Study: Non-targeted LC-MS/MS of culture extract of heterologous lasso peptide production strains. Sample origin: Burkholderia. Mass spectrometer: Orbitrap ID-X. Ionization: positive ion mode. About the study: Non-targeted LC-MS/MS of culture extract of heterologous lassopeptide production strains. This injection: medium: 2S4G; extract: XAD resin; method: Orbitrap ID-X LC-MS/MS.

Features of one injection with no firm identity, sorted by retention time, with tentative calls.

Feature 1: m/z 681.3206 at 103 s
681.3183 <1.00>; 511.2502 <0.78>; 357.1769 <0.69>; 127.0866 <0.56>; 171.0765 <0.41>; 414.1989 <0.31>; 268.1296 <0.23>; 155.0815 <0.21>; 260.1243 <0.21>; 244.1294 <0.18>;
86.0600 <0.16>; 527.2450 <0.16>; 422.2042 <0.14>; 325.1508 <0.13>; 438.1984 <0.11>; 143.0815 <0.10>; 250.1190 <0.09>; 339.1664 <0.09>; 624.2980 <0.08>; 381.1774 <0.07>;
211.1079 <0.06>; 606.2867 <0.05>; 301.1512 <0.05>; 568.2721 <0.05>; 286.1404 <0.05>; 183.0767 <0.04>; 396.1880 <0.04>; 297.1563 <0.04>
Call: Ion C29H45N8O11+, likely [M+H]+ of C29H44N8O11; structure open.
Peaks: 681.3183: precursor; 624.2980: C27H42N7O10+ (C2H3NO lost); 606.2867: C27H40N7O9+ (C2H5NO2 lost); 568.2721: C24H38N7O9+ (C5H7NO2 lost); 527.2450: C22H35N6O9+ (C7H10N2O2 lost); 511.2502: C22H35N6O8+ (C7H10N2O3 lost); 260.1243: C10H18N3O5+; 250.1190: C12H16N3O3+; 244.1294: C10H18N3O4+; 211.1079: C10H15N2O3+; 183.0767: C8H11N2O3+; 171.0765: C7H11N2O3+; 143.0815: C6H11N2O2+; 86.0600: C4H8NO+

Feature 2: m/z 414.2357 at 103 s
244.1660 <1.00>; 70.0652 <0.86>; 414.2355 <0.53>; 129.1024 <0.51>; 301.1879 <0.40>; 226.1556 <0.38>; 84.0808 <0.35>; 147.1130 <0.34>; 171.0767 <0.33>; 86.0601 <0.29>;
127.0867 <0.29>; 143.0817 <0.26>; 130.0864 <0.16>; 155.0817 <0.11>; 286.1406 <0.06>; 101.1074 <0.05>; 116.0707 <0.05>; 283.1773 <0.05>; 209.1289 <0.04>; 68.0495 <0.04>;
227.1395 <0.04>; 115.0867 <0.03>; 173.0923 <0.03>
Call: [M+H]+ of C18H31N5O6; a weak lead is NCCCCC(NC(=O)C1CCCN1C(=O)CNC(=O)C1CC(O)CN1)C(=O)O or something close to it. Likely class: Polypeptides.
Peaks: 414.2355: precursor; 301.1879: C13H25N4O4+ (C5H7NO2 lost); 286.1406: C12H20N3O5+ (C6H12N2O lost); 283.1773: C13H23N4O3+ (C5H9NO3 lost); 244.1660: C11H22N3O3+ (C7H10N2O3 lost); 226.1556: C11H20N3O2+ (C7H12N2O4 lost); 171.0767: C7H11N2O3+; 147.1130: C6H15N2O2+; 143.0817: C6H11N2O2+; 130.0864: C6H12NO2+; 129.1024: C6H13N2O+; 116.0707: C5H10NO2+; 101.1074: C5H13N2+; 86.0601: C4H8NO+; 84.0808: C5H10N+; 70.0652: C4H8N+
Structure candidates for C18H31N5O6 [M+H]+, most likely first: NCCCCC(NC(=O)C1CCCN1C(=O)CNC(=O)C1CC(O)CN1)C(=O)O (0.64); something else (0.36)

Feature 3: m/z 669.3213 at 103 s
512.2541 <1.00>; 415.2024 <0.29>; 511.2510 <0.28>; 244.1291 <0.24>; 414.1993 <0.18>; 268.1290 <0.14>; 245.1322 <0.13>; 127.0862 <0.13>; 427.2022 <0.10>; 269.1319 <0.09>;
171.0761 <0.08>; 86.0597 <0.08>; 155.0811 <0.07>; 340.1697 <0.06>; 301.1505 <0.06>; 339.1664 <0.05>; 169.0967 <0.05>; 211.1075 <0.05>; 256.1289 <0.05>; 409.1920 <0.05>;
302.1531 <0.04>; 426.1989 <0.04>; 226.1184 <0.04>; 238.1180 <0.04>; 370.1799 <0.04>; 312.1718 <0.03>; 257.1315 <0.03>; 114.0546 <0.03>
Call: Small ions: 171.0761 C7H11N2O3+, 86.0597 C4H8NO+.

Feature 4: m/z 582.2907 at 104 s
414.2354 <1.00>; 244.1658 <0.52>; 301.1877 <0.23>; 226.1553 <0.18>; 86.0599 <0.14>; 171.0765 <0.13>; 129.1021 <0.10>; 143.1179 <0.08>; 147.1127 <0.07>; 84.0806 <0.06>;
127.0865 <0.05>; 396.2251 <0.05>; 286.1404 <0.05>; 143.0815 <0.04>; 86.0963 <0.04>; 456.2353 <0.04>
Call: Ion C25H40N7O9+, likely [M+H]+ of C25H39N7O9; structure open. A better scan would help confirm this.
Peaks: 414.2354: C18H32N5O6+ (C7H8N2O3 lost); 396.2251: C18H30N5O5+ (C7H10N2O4 lost); 301.1877: C13H25N4O4+; 244.1658: C11H22N3O3+; 226.1553: C11H20N3O2+; 171.0765: C7H11N2O3+; 147.1127: C6H15N2O2+; 143.1179: C7H15N2O+; 143.0815: C6H11N2O2+; 129.1021: C6H13N2O+; 86.0599: C4H8NO+; 84.0806: C5H10N+

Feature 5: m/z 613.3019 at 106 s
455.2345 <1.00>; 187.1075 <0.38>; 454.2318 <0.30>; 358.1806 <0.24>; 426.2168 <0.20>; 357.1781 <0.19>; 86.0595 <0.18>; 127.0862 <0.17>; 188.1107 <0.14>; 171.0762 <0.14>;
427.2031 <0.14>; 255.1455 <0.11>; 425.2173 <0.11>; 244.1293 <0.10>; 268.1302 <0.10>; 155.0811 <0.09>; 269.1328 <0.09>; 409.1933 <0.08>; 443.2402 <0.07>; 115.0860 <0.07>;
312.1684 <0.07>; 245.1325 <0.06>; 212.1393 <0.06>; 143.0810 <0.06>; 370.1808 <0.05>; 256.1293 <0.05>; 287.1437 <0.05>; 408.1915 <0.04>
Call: Ion C26H42N7O10+, likely [M+H]+ of C26H41N7O10; structure open. The selected precursor is its M+1 isotope peak.

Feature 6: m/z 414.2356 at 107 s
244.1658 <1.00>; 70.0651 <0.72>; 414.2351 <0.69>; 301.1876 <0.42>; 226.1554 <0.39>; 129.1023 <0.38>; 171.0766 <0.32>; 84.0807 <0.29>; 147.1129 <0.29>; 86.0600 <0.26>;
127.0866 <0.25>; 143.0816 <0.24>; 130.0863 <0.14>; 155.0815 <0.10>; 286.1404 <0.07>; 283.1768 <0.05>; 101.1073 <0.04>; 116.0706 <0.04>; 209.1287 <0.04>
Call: [M+H]+ of C18H31N5O6; a weak lead is NCCCCC(NC(=O)C1CCCN1C(=O)CNC(=O)C1CC(O)CN1)C(=O)O or something close to it. Likely class: Polypeptides.
Peaks: 414.2351: precursor; 301.1876: C13H25N4O4+ (C5H7NO2 lost); 286.1404: C12H20N3O5+ (C6H12N2O lost); 283.1768: C13H23N4O3+ (C5H9NO3 lost); 244.1658: C11H22N3O3+ (C7H10N2O3 lost); 226.1554: C11H20N3O2+ (C7H12N2O4 lost); 171.0766: C7H11N2O3+; 147.1129: C6H15N2O2+; 143.0816: C6H11N2O2+; 130.0863: C6H12NO2+; 129.1023: C6H13N2O+; 101.1073: C5H13N2+; 86.0600: C4H8NO+; 84.0807: C5H10N+; 70.0651: C4H8N+
Structure candidates for C18H31N5O6 [M+H]+, most likely first: NCCCCC(NC(=O)C1CCCN1C(=O)CNC(=O)C1CC(O)CN1)C(=O)O (0.64); something else (0.36)

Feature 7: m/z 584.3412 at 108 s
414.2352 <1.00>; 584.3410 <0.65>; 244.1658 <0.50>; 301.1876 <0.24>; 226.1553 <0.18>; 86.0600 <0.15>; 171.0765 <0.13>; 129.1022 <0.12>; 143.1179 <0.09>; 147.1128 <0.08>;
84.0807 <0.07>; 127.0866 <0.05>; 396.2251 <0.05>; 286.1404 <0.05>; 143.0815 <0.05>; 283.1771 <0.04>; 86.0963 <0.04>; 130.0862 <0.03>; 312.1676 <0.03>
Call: Small ions: 171.0765 C7H11N2O3+, 147.1128 C6H15N2O2+, 143.1179 C7H15N2O+, 129.1022 C6H13N2O+, 86.0600 C4H8NO+, 84.0807 C5H10N+.

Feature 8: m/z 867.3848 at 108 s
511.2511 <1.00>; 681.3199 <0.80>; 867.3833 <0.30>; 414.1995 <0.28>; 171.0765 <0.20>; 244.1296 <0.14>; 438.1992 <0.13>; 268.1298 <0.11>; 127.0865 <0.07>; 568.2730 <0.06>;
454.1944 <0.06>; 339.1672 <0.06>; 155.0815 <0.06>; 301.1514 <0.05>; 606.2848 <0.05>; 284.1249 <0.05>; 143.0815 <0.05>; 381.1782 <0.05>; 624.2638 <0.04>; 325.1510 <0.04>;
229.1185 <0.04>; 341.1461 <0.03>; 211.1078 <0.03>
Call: Best ion formula, uncertain: C36H55N10O15+.
Peaks: 867.3833: precursor; 244.1296: C10H18N3O4+; 171.0765: C7H11N2O3+; 143.0815: C6H11N2O2+

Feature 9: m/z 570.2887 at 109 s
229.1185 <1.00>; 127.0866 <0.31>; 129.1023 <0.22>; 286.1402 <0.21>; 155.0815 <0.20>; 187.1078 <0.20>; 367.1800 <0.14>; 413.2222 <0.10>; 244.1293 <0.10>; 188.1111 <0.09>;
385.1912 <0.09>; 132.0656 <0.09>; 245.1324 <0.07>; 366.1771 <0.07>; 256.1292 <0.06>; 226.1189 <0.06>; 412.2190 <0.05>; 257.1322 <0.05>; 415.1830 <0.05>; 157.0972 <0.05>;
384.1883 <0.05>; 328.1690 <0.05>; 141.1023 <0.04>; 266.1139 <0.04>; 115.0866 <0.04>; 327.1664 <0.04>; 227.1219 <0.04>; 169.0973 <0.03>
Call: Ion C24H40N7O9+, likely [M+H]+ of C24H39N7O9; structure open. A better scan would help confirm this.
Peaks: 415.1830: C17H27N4O8+ (C7H13N3O lost); 412.2190: C18H30N5O6+ (C6H10N2O3 lost); 384.1883: C16H26N5O6+ (C8H14N2O3 lost); 256.1292: C11H18N3O4+; 245.1324: C19H17+; 244.1293: C10H18N3O4+; 229.1185: C10H17N2O4+; 226.1189: C10H16N3O3+; 187.1078: C8H15N2O3+; 157.0972: C7H13N2O2+; 141.1023: C7H13N2O+; 132.0656: C5H10NO3+; 129.1023: C6H13N2O+

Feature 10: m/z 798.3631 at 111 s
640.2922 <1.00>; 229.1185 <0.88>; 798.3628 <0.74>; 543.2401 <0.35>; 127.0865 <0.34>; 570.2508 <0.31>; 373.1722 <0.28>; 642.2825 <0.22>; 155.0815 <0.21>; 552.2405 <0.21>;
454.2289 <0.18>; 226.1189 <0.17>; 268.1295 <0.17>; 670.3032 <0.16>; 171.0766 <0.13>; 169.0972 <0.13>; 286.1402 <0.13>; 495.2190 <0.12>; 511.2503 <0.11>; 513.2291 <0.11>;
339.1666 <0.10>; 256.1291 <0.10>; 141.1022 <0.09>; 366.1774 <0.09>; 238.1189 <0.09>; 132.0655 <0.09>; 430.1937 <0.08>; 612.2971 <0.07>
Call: Small ions: 171.0766 C7H11N2O3+, 169.0972 C8H13N2O2+, 141.1022 C7H13N2O+, 132.0655 C5H10NO3+.

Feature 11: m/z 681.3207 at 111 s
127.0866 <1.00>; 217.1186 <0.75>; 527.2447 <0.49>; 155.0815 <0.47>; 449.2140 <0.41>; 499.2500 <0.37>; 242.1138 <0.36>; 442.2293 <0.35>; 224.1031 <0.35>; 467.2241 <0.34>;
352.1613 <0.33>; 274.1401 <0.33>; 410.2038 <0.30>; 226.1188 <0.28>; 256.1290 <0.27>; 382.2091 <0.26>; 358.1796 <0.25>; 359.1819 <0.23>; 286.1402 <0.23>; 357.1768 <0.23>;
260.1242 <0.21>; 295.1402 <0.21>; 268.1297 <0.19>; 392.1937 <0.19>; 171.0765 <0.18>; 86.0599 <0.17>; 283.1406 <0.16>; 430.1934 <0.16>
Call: Ion C29H45N8O11+, likely [M+H]+ of C29H44N8O11; structure open. A better scan would help confirm this.
Peaks: 527.2447: C22H35N6O9+ (C7H10N2O2 lost); 499.2500: C21H35N6O8+ (C8H10N2O3 lost); 430.1934: C17H28N5O8+; 392.1937: C18H26N5O5+; 382.2091: C17H28N5O5+; 358.1796: C24H24NO2+; 260.1242: C10H18N3O5+; 256.1290: C11H18N3O4+; 242.1138: C10H16N3O4+; 226.1188: C10H16N3O3+; 224.1031: C10H14N3O3+; 217.1186: C9H17N2O4+; 171.0765: C7H11N2O3+; 86.0599: C4H8NO+
Structure candidates for C29H44N8O11 [M+H]+, most likely first: CC(NC(=O)CNC(=O)C1CC(O)CN1C(=O)C1CCCN1C(=O)CNC(=O)C1CC(O)CN1C(=O)C1CCCN1C(=O)CN)C(=O)O (in silico) (0.13); something else (0.87)

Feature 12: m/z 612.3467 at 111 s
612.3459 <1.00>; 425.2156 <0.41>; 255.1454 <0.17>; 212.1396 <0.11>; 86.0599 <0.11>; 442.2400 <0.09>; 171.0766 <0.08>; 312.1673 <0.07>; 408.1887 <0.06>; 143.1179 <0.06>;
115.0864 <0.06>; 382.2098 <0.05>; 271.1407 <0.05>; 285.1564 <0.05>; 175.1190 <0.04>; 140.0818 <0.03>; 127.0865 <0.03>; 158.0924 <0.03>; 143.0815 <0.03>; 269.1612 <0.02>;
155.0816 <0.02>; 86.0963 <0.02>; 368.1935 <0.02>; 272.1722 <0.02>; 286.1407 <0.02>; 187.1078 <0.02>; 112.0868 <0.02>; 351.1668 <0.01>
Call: Small ions: 171.0766 C7H11N2O3+, 158.0924 C6H12N3O2+, 143.1179 C7H15N2O+, 143.0815 C6H11N2O2+, 140.0818 C6H10N3O+, 115.0864 C5H11N2O+, 86.0963 C5H12N+, 86.0599 C4H8NO+. Formula candidates: C26H46N9O8+ (100% of fragment height).

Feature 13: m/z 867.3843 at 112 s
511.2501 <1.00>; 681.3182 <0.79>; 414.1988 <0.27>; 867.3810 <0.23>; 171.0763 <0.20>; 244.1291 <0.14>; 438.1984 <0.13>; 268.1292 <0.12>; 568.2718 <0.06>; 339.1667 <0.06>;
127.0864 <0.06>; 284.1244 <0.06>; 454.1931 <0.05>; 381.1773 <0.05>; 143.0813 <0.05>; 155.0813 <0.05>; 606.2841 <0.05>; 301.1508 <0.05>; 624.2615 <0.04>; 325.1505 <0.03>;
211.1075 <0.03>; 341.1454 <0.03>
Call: Best ion formula, uncertain: C36H55N10O15+.
Peaks: 867.3810: precursor; 301.1508: C12H21N4O5+; 284.1244: C12H18N3O5+; 268.1292: C12H18N3O4+; 244.1291: C10H18N3O4+; 171.0763: C7H11N2O3+; 143.0813: C6H11N2O2+

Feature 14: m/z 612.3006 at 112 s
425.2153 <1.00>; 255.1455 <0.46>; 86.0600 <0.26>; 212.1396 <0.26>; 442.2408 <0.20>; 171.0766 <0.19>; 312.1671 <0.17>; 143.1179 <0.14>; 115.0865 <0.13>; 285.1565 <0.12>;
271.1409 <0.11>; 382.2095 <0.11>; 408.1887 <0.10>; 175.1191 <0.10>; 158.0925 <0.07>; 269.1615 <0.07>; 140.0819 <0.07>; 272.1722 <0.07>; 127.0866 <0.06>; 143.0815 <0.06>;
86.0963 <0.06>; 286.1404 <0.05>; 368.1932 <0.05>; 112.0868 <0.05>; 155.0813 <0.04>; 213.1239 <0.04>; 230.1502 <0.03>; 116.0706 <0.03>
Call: Ion C26H42N7O10+, likely [M+H]+ of C26H41N7O10; structure open. A better scan would help confirm this.
Peaks: 425.2153: C18H29N6O6+ (C8H13NO4 lost); 408.1887: C18H26N5O6+; 382.2095: C17H28N5O5+; 312.1671: C13H22N5O4+; 285.1565: C12H21N4O4+; 272.1722: C11H22N5O3+; 271.1409: C11H19N4O4+; 269.1615: C12H21N4O3+; 255.1455: C11H19N4O3+; 212.1396: C10H18N3O2+; 175.1191: C6H15N4O2+; 171.0766: C7H11N2O3+; 158.0925: C6H12N3O2+; 143.1179: C7H15N2O+; 143.0815: C6H11N2O2+; 140.0819: C6H10N3O+; 115.0865: C5H11N2O+; 112.0868: C5H10N3+; 86.0963: C5H12N+; 86.0600: C4H8NO+

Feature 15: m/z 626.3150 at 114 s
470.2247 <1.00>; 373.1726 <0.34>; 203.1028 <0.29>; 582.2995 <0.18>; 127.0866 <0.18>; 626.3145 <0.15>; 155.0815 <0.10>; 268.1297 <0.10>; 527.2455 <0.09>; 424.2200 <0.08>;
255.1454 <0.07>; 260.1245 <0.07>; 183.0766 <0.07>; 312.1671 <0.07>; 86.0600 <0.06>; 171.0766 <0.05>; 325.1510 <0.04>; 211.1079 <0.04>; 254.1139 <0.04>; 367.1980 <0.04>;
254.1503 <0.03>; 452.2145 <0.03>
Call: Ion C27H44N7O10+, likely [M+H]+ of C27H43N7O10; structure open.
Peaks: 626.3145: precursor; 582.2995: C26H42N6O9+•; 527.2455: C22H35N6O9+ (C5H9NO lost); 470.2247: C20H32N5O8+ (C7H12N2O2 lost); 424.2200: C19H30N5O6+; 373.1726: C15H25N4O7+; 325.1510: C14H21N4O5+; 312.1671: C13H22N5O4+; 255.1454: C11H19N4O3+; 211.1079: C10H15N2O3+; 203.1028: C8H15N2O4+; 183.0766: C8H11N2O3+; 171.0766: C7H11N2O3+; 86.0600: C4H8NO+
Structure candidates for C27H43N7O10 [M+H]+, most likely first: CC(C)C(N)C(=O)NCC(=O)N1CCCC1C(=O)N1CC(O)CC1C(=O)NCC(=O)N1CCCC1C(=O)NC(CO)C(=O)O (in silico) (0.18); something else (0.82)
